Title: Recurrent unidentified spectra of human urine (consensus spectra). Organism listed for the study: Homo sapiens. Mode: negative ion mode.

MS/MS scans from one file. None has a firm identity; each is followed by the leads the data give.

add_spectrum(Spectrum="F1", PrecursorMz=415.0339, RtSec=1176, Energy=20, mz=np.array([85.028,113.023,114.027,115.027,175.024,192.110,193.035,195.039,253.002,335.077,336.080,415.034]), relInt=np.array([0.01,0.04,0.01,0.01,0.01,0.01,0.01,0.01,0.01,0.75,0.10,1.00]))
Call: C16H15O11S-; most likely C16H16O11S as [M-H]-. No structure assigned. This scan alone may not settle the call.
Assigned peaks: 113.023: C5H5O3-; 335.077: C16H15O8- (loss of SO3); 415.034: C16H15O11S- (precursor)

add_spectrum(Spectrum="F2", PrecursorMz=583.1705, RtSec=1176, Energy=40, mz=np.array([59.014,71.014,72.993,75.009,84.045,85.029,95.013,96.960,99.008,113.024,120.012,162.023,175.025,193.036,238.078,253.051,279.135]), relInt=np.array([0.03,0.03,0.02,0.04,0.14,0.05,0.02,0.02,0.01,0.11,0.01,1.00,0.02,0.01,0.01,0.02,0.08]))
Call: Fragments with one fitting formula: 113.024 C5H5O3-, 84.045 C4H6NO-. No confident formula. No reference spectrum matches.

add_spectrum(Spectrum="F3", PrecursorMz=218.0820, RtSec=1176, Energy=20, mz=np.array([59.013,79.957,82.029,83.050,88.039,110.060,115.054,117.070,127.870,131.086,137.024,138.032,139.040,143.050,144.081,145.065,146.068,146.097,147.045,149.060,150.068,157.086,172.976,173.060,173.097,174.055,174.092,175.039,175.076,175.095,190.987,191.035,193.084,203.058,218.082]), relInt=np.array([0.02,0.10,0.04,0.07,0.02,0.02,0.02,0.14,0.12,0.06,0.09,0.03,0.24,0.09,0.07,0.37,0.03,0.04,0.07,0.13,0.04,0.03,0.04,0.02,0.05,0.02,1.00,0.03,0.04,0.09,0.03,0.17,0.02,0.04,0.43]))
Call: Ion formula probably C12H12NO3-.
Assigned peaks: 82.029: C4H4NO- (loss of C8H8O2); 83.050: C5H7O- (loss of C7H5NO2); 117.070: C9H9- (loss of C3H3NO3); 131.086: C10H11- (loss of C2HNO3); 137.024: C7H5O3- (loss of C5H7N); 139.040: C7H7O3- (loss of C5H5N); 143.050: C10H7O- (loss of C2H5NO2); 144.081: C10H10N- (loss of C2H2O3); 145.065: C10H9O- (loss of C2H3NO2); 146.097: C10H12N- (loss of C2O3); 147.045: C9H7O2- (loss of C3H5NO); 149.060: C9H9O2- (loss of C3H3NO); 174.092: C11H12NO- (loss of CO2); 218.082: C12H12NO3- (precursor)

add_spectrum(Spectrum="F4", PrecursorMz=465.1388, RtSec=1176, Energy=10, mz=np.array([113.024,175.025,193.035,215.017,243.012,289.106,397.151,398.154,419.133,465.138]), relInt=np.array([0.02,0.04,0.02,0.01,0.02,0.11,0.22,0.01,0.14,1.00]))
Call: Mass differences fit CH2O2 to 419.133, C6H8O6 to 289.106. Fragments with one fitting formula: 113.024 C5H5O3-. No confident formula. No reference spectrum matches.

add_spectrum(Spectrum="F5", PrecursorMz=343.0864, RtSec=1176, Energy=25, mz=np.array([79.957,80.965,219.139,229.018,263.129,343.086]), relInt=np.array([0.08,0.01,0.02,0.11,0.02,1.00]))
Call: Mass differences fit SO3 to 263.129. Candidate ion formulas, none certain: C15H19O7S-, score 0.72. The first would be C15H20O7S as [M-H]-. Under C15H19O7S-: fragment formulas: 263.129 C15H19O4-, 229.018 C9H9O5S-, 219.139 C14H19O2-, 80.965 HO3S-. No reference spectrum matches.

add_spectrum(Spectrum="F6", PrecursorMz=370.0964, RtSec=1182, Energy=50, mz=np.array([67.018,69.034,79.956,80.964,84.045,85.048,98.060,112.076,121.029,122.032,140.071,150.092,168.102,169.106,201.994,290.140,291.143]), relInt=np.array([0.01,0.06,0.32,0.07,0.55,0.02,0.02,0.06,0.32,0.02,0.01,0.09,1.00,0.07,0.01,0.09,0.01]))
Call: Candidate ion formulas, none certain: C16H20NO7S-, score 0.62. Under C16H20NO7S-: fragments: 290.140 C16H20NO4-, 168.102 C9H14NO2-, 150.092 C9H12NO-, 121.029 C7H5O2-, 112.076 C6H10NO-, 84.045 C4H6NO-, 80.964 HO3S-, 69.034 C4H5O-. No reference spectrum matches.

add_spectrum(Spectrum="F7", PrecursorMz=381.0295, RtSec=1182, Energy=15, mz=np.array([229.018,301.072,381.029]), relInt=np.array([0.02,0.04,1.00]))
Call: C16H13O9S-; most likely C16H14O9S as [M-H]-. No structure assigned.
Assigned peaks: 229.018: C9H9O5S- (loss of C7H4O4); 301.072: C16H13O6- (loss of SO3); 381.029: C16H13O9S- (precursor)

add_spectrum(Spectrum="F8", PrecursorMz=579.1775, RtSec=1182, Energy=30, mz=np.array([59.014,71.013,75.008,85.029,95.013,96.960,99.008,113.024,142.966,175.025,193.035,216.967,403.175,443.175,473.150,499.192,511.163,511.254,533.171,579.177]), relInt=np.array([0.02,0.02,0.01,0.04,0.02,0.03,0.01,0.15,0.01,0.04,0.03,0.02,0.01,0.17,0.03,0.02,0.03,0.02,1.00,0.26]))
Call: Mass differences fit CH2O2 to 533.171. Fragments with one fitting formula: 113.024 C5H5O3-. Candidate ion formulas, none certain: C24H35O14S-, score 0.09. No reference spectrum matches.

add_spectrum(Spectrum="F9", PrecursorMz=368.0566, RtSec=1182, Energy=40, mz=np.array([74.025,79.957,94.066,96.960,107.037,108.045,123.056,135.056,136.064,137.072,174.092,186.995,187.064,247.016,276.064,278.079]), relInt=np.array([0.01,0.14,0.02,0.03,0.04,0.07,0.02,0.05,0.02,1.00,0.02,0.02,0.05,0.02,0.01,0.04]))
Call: Candidate ion formulas, none certain: C14H14N3O7S-, score 0.72. The first would be C14H15N3O7S as [M-H]-. Under C14H14N3O7S-: peaks explained: 137.072 C7H9N2O-, 135.056 C7H7N2O-, 108.045 C6H6NO-. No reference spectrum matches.

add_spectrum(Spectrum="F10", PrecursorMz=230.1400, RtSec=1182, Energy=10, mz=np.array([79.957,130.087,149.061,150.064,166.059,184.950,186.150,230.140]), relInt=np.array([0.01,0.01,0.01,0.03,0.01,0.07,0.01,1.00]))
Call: Ion formula probably C11H20NO4-.

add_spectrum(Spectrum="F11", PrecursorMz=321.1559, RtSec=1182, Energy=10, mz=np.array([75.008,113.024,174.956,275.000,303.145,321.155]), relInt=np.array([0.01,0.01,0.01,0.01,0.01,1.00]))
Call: Ion formula probably C14H25O8-.

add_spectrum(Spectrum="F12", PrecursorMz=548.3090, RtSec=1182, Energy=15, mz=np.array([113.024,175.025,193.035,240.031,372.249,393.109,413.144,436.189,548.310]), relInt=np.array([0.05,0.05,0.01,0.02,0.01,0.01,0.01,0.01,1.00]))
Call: Ion formula probably C26H46NO11-.
Assigned peaks: 113.024: C5H5O3-; 175.025: C6H7O6-; 193.035: C6H9O7-; 548.310: C26H46NO11- (precursor)

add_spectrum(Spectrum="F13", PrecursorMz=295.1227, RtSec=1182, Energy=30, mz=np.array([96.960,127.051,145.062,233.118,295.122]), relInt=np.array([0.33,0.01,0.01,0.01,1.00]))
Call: C12H23O6S-; most likely C12H24O6S as [M-H]-. No structure assigned.
Assigned peaks: 96.960: HO4S- (loss of C12H22O2); 295.122: C12H23O6S- (precursor)
Structure candidates for C12H24O6S [M-H]-, most likely first: 18% 8-sulfooxydodecanoic acid, CCCCC(CCCCCCC(=O)O)OS(=O)(=O)O; 6% nonyl 3-sulfooxypropanoate, CCCCCCCCCOC(=O)CCOS(=O)(=O)O; 6% 9-sulfooxydodecanoic acid, CCCC(CCCCCCCC(=O)O)OS(=O)(=O)O; 70% not listed

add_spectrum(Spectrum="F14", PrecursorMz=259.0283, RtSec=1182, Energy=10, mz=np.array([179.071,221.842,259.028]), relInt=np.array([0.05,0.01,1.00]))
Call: C10H11O6S-; most likely C10H12O6S as [M-H]-. No structure assigned. This scan alone may not settle the call.
Assigned peaks: 179.071: C10H11O3- (loss of SO3); 259.028: C10H11O6S- (precursor)
Structure candidates for C10H12O6S [M-H]-, most likely first: 14% propyl 4-hydroxybenzoate sulfate, CCCOC(=O)c1ccc(OS(=O)(=O)O)cc1; 86% not listed

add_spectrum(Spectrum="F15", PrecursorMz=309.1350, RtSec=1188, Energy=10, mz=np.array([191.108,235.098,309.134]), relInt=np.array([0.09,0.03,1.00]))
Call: Ion formula C16H21O6-; adduct and structure open. This scan alone may not settle the call.
Assigned peaks: 191.108: C12H15O2- (loss of C4H6O4); 235.098: C13H15O4- (loss of C3H6O2); 309.134: C16H21O6- (precursor)

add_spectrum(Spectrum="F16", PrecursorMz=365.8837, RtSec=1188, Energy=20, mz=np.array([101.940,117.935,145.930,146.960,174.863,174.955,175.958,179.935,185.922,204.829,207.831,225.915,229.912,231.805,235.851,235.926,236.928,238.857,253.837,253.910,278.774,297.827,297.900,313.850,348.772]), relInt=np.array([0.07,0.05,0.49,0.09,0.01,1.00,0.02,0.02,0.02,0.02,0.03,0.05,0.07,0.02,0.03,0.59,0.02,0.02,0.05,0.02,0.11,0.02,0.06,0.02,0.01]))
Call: Reads as inorganic or metal-containing ion.
